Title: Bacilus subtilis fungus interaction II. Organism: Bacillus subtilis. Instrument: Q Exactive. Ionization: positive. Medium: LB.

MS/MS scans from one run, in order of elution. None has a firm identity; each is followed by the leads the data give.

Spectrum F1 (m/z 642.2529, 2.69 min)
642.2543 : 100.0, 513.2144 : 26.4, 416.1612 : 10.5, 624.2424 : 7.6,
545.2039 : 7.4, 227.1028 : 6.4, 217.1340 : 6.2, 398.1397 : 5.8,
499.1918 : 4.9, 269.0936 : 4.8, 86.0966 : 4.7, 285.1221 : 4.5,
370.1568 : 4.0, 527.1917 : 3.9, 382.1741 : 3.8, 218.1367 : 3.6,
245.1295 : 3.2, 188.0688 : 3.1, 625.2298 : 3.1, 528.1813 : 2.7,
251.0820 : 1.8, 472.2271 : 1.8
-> Neutral losses: H2O to 624.2424. Fragments with one fitting formula: 86.0966 C5H12N+.

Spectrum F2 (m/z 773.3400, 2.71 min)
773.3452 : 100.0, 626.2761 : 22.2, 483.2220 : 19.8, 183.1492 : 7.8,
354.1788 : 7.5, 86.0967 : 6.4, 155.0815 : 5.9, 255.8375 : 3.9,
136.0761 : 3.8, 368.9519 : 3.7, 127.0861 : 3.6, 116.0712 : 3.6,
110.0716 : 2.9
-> Fragments with one fitting formula: 136.0761 C8H10NO+, 116.0712 C5H10NO2+, 110.0716 C5H8N3+, 86.0967 C5H12N+.

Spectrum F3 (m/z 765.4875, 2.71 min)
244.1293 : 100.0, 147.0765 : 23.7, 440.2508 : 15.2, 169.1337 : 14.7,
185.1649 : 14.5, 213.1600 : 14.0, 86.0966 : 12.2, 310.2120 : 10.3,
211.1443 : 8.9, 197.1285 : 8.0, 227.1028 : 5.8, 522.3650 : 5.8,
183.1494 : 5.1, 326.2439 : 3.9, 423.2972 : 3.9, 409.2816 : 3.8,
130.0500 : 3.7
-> C37H65N8O9+; most likely C37H64N8O9 as [M+H]+. No structure assigned.
Annotated peaks: 440.2508 C20H34N5O6+; 310.2120 C16H28N3O3+; 244.1293 C10H18N3O4+; 227.1028 C10H15N2O4+; 213.1600 C11H21N2O2+; 211.1443 C11H19N2O2+; 197.1285 C10H17N2O2+; 185.1649 C10H21N2O+; 183.1494 C10H19N2O+; 169.1337 C9H17N2O+; 147.0765 C5H11N2O3+; 86.0966 C5H12N+
